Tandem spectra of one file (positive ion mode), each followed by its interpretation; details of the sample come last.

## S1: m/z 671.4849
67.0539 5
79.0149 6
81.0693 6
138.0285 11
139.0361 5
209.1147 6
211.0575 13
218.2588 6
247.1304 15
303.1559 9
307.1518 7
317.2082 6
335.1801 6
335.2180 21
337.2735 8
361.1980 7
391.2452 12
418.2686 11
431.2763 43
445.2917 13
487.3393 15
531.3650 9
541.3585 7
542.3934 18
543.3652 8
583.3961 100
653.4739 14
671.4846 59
Tentative composition C39H68NaO7+. This spectrum alone may not be enough to confirm it. Retention 6.6 min.
Peaks: 671.4846 precursor; 583.3961 C34H56NaO6+ loss of C5H12O; 543.3652 C31H52NaO6+ loss of C8H16O; 542.3934 C32H55NaO5+•; 531.3650 C30H52NaO6+ loss of C9H16O; 487.3393 C28H48NaO5+ loss of C11H20O2; 431.2763 C24H40NaO5+; 418.2686 C23H39NaO5+•; 391.2452 C21H36NaO5+; 361.1980 C19H30NaO5+; 337.2735 C21H37O3+; 317.2082 C18H30NaO3+; 307.1518 C15H24NaO5+; 247.1304 C13H20NaO3+; 211.0575 C8H12NaO5+; 209.1147 C10H18NaO3+; 139.0361 C5H8NaO3+; 81.0693 C6H9+; 79.0149 C3H4NaO+; 67.0539 C5H7+

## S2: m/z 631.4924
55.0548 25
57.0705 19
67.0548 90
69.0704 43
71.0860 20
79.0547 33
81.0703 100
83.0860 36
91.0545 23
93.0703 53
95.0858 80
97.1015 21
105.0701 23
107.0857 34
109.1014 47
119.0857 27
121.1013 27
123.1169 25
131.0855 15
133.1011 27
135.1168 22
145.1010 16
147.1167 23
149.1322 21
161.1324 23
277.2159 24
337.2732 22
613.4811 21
Tentative composition C39H67O6+. Retention 6.6 min.
Peaks: 337.2732 C21H37O3+; 277.2159 C18H29O2+; 161.1324 C12H17+; 149.1322 C11H17+; 147.1167 C11H15+; 145.1010 C11H13+; 135.1168 C10H15+; 133.1011 C10H13+; 131.0855 C10H11+; 123.1169 C9H15+; 121.1013 C9H13+; 119.0857 C9H11+; 109.1014 C8H13+; 107.0857 C8H11+; 105.0701 C8H9+; 97.1015 C7H13+; 95.0858 C7H11+; 93.0703 C7H9+; 91.0545 C7H7+; 83.0860 C6H11+; 81.0703 C6H9+; 79.0547 C6H7+; 71.0860 C5H11+; 69.0704 C5H9+; 67.0548 C5H7+; 57.0705 C4H9+; 55.0548 C4H7+

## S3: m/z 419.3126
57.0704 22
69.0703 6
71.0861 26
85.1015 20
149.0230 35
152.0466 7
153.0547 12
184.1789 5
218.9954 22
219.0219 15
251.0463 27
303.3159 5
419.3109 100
Low-mass fragments fit 153.0547 C8H9O3+, 85.1015 C6H13+, 69.0703 C5H9+. No confident formula. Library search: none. Retention 6.6 min.

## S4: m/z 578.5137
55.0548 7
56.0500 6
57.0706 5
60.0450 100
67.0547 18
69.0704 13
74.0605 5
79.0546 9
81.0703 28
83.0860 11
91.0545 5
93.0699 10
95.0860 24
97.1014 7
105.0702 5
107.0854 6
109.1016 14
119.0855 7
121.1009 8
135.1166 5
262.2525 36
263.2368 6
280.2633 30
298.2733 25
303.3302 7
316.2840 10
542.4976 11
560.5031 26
Ion C36H68NO4+, likely [M+H]+ of C36H67NO4; structure open. Retention 6.7 min.
Peaks: 560.5031 C36H66NO3+ loss of H2O; 280.2633 C18H34NO+; 263.2368 C18H31O+; 262.2525 C18H32N+; 135.1166 C10H15+; 121.1009 C9H13+; 119.0855 C9H11+; 109.1016 C8H13+; 107.0854 C8H11+; 105.0702 C8H9+; 97.1014 C7H13+; 95.0860 C7H11+; 93.0699 C7H9+; 91.0545 C7H7+; 83.0860 C6H11+; 81.0703 C6H9+; 79.0546 C6H7+; 74.0605 C3H8NO+; 69.0704 C5H9+; 67.0547 C5H7+; 60.0450 C2H6NO+; 57.0706 C4H9+; 56.0500 C3H6N+; 55.0548 C4H7+

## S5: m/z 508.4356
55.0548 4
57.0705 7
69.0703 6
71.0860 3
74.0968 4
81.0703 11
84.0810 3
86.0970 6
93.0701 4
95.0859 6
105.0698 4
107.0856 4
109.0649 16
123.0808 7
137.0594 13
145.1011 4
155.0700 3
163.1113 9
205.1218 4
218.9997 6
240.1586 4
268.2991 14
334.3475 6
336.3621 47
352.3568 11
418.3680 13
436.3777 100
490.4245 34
Ion formula C31H58NO4+; adduct and structure open. Retention 6.7 min.

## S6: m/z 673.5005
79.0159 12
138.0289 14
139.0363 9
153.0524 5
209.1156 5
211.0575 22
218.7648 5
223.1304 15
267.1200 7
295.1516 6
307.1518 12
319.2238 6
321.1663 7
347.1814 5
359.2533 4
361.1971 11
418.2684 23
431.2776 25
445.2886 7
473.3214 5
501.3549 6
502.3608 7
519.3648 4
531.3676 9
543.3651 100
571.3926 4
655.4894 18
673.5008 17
Tentative composition C39H70NaO7+. Retention 6.7 min.
Peaks: 673.5008 precursor; 543.3651 C31H52NaO6+ loss of C8H18O; 531.3676 C30H52NaO6+ loss of C9H18O; 519.3648 C29H52NaO6+ loss of C10H18O; 501.3549 C29H50NaO5+ loss of C10H20O2; 431.2776 C24H40NaO5+; 418.2684 C23H39NaO5+•; 307.1518 C15H24NaO5+; 295.1516 C14H24NaO5+; 267.1200 C12H20NaO5+; 223.1304 C11H20NaO3+; 211.0575 C8H12NaO5+; 209.1156 C10H18NaO3+; 153.0524 C6H10NaO3+; 139.0363 C5H8NaO3+; 79.0159 C3H4NaO+

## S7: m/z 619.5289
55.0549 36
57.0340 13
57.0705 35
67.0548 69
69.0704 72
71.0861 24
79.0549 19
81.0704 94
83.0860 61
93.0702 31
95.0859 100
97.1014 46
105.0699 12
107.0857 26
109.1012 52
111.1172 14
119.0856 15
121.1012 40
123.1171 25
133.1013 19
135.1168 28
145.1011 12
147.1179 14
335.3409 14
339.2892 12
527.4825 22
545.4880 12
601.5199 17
Ion C39H71O5+, likely [M+H]+ of C39H70O5; structure open. Retention 6.7 min.
Peaks: 601.5199 C39H69O4+ loss of H2O; 527.4825 C36H63O2+ loss of C3H8O3; 339.2892 C21H39O3+; 147.1179 C11H15+; 145.1011 C11H13+; 135.1168 C10H15+; 133.1013 C10H13+; 123.1171 C9H15+; 121.1012 C9H13+; 119.0856 C9H11+; 111.1172 C8H15+; 109.1012 C8H13+; 107.0857 C8H11+; 105.0699 C8H9+; 97.1014 C7H13+; 95.0859 C7H11+; 93.0702 C7H9+; 83.0860 C6H11+; 81.0704 C6H9+; 79.0549 C6H7+; 71.0861 C5H11+; 69.0704 C5H9+; 67.0548 C5H7+; 57.0705 C4H9+; 57.0340 C3H5O+; 55.0549 C4H7+

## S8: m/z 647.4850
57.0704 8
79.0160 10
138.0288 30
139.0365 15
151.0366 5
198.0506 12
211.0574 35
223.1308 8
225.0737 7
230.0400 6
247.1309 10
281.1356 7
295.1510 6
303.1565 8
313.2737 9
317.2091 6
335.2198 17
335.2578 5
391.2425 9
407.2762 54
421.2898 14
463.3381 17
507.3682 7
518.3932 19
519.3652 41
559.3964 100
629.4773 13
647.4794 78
Precursor loses H2O to 629.4773. Low-mass fragments fit 57.0704 C4H9+. Candidate ion formulas, none certain: C37H68NaO7+ (score 0.43, explains 82%). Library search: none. Retention 6.8 min.

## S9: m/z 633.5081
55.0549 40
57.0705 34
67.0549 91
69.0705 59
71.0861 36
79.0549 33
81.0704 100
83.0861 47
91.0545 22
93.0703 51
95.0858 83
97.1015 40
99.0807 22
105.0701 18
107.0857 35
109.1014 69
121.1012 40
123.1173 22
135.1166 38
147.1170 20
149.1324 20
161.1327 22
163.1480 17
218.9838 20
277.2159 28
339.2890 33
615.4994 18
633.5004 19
Tentative composition C39H69O6+. Retention 6.8 min.
Peaks: 615.4994 C39H67O5+ loss of H2O; 339.2890 C21H39O3+; 277.2159 C18H29O2+; 163.1480 C12H19+; 161.1327 C12H17+; 149.1324 C11H17+; 147.1170 C11H15+; 135.1166 C10H15+; 123.1173 C9H15+; 121.1012 C9H13+; 109.1014 C8H13+; 107.0857 C8H11+; 105.0701 C8H9+; 99.0807 C6H11O+; 97.1015 C7H13+; 95.0858 C7H11+; 93.0703 C7H9+; 91.0545 C7H7+; 83.0861 C6H11+; 81.0704 C6H9+; 79.0549 C6H7+; 71.0861 C5H11+; 69.0705 C5H9+; 67.0549 C5H7+; 57.0705 C4H9+; 55.0549 C4H7+

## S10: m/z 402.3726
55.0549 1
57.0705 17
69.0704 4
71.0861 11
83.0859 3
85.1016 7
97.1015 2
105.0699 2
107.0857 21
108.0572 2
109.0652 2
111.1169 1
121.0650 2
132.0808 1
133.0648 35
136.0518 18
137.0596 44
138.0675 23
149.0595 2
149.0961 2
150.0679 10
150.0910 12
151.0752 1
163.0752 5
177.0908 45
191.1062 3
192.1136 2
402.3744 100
Ion C27H48NO+, likely [M+H]+ of C27H47NO; structure open. Retention 6.8 min.

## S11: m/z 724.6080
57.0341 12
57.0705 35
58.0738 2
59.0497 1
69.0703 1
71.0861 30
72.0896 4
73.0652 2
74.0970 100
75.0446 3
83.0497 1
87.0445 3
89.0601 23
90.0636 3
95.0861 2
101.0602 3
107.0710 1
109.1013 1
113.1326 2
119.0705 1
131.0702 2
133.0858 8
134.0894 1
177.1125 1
Low-mass fragments fit 133.0858 C6H13O3+, 89.0601 C4H9O2+, 74.0970 C4H12N+, 71.0861 C5H11+. No confident formula. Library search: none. Retention 6.9 min.

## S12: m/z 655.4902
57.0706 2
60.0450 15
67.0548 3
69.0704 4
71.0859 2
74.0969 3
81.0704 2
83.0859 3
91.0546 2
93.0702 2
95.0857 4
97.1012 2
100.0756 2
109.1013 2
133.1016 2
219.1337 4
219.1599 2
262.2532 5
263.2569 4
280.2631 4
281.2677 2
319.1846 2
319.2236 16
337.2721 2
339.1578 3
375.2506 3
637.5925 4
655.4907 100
Tentative composition C39H68NaO6+. This ion alone may not settle the call. Retention 6.9 min.

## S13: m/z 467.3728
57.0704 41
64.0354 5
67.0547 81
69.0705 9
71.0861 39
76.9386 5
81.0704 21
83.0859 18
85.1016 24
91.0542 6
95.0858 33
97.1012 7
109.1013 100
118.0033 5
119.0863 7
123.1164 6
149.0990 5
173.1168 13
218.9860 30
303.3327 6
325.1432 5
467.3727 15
Tentative composition C28H51O5+. Retention 7.0 min.
Peaks: 467.3727 precursor; 173.1168 C9H17O3+; 123.1164 C9H15+; 119.0863 C9H11+; 109.1013 C8H13+; 97.1012 C7H13+; 95.0858 C7H11+; 91.0542 C7H7+; 85.1016 C6H13+; 83.0859 C6H11+; 81.0704 C6H9+; 71.0861 C5H11+; 69.0705 C5H9+; 67.0547 C5H7+; 57.0704 C4H9+

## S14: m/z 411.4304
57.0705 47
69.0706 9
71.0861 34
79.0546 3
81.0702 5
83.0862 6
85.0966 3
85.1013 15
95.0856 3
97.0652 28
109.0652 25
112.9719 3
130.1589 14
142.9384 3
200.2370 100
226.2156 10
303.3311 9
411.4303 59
Ion C26H55N2O+, likely [M+H]+ of C26H54N2O; structure open. Retention 7.0 min.
Peaks: 411.4303 precursor; 200.2370 C13H30N+; 130.1589 C8H20N+; 109.0652 C7H9O+; 97.0652 C6H9O+; 85.1013 C6H13+; 83.0862 C6H11+; 81.0702 C6H9+; 71.0861 C5H11+; 69.0706 C5H9+; 57.0705 C4H9+

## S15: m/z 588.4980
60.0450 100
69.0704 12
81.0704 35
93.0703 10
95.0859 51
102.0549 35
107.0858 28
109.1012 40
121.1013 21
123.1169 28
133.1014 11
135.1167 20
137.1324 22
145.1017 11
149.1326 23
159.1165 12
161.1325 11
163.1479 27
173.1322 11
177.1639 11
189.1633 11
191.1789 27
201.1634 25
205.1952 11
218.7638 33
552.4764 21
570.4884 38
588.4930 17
Ion C37H66NO4+, likely [M+H]+ of C37H65NO4; structure open. Class: Prenol lipids. Retention 7.0 min.
Ranked candidates for C37H65NO4 [M+H]+: CC(=O)NCC(O)C(O)C(O)CCC(C)C1CCC2(C)C1CCC1(C)C2CCC2C3(C)CCCC(C)(C)C3CCC21C (in silico), p=15%; CC(=O)OC(CN)C(O)C(O)CCC(C)C1CCC2(C)C1CCC1(C)C2CCC2C3(C)CCCC(C)(C)C3CCC21C, p=7%; not listed, p=78%
Peaks: 588.4930 precursor; 570.4884 C37H64NO3+ loss of H2O; 205.1952 C15H25+; 201.1634 C15H21+; 191.1789 C14H23+; 189.1633 C14H21+; 177.1639 C13H21+; 173.1322 C13H17+; 163.1479 C12H19+; 161.1325 C12H17+; 159.1165 C12H15+; 149.1326 C11H17+; 145.1017 C11H13+; 137.1324 C10H17+; 135.1167 C10H15+; 133.1014 C10H13+; 123.1169 C9H15+; 121.1013 C9H13+; 109.1012 C8H13+; 107.0858 C8H11+; 102.0549 C4H8NO2+; 95.0859 C7H11+; 93.0703 C7H9+; 81.0704 C6H9+; 69.0704 C5H9+; 60.0450 C2H6NO+

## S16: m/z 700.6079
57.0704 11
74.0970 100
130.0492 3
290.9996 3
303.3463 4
Tentative composition C41H82NO7+. Retention 7.0 min.
Peaks: 74.0970 C4H12N+; 57.0704 C4H9+

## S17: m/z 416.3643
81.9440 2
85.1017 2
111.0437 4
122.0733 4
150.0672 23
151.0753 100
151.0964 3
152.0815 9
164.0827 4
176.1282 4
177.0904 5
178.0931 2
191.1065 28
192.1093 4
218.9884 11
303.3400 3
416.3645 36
Candidate ion formulas, none certain: C24H51NO2P+ (score 0.10, explains 40%). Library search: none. Retention 7.0 min.

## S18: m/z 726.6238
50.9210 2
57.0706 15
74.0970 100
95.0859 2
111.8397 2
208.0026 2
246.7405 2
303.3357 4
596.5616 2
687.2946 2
Candidate ion formulas, none certain: C43H84NO7+ (score 0.76, explains 56%). The first would be C43H83NO7 as [M+H]+. If C43H84NO7+: main product ions: 74.0970 C4H12N+, 57.0706 C4H9+. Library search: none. Retention 7.1 min.

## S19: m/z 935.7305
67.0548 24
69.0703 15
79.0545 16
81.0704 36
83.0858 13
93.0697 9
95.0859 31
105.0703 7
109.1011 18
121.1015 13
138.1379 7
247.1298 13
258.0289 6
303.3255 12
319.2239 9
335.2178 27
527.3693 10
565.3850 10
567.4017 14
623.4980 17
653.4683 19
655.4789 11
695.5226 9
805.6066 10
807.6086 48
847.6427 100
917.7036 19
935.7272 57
Low-mass fragments fit 121.1015 C9H13+, 109.1011 C8H13+, 105.0703 C8H9+, 95.0859 C7H11+, 93.0697 C7H9+, 83.0858 C6H11+, 81.0704 C6H9+, 79.0545 C6H7+, 69.0703 C5H9+, 67.0548 C5H7+. No confident formula. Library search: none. Retention 7.2 min.

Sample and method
Sample origin: Streptomyces sp.
Acquired on: Q Exactive HF
Method: high mass range acquisition
Title: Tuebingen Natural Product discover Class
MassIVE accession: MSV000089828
